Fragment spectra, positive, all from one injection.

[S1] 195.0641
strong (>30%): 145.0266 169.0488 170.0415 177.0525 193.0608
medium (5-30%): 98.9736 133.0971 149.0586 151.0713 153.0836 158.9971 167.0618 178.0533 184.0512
Ion formula probably C10H11O4+. RT = 101 s

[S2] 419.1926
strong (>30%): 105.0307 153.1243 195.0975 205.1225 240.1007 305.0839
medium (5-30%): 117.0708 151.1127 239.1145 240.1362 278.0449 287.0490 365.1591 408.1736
Losses from the precursor: 3 H2O to 365.1591. Low-mass fragments fit 151.1127 C10H15O+, 117.0708 C9H9+. RT = 122 s

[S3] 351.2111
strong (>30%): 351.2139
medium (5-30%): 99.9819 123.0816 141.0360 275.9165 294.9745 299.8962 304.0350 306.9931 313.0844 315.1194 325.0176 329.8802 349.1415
Ion formula probably C18H32NaO5+. Another ion of the same compound would help confirm this. Much of the strong signal is not assigned to this ion. RT = 250 s

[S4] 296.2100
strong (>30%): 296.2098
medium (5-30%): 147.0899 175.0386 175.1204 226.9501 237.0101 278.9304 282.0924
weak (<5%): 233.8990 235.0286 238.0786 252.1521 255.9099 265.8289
Ion formula probably C19H26N3+. A better scan would help confirm this. RT = 289 s

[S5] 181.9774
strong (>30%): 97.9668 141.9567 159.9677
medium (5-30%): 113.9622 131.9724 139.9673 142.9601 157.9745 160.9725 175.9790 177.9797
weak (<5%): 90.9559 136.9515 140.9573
Likely inorganic or metal-containing ion. RT = 901 s

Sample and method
Organism or sample type: Citrus sinensis
MS platform: maXis 4G
Preparation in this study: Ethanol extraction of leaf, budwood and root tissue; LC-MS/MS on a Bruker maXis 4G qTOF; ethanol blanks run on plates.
Disease rating: 3
Genotype: rootstock Sour Orange
Extract: ethanol
Material: Leaf
Strain: Parson Brown scion
Health: Sick
Setting: orchard grove
Project: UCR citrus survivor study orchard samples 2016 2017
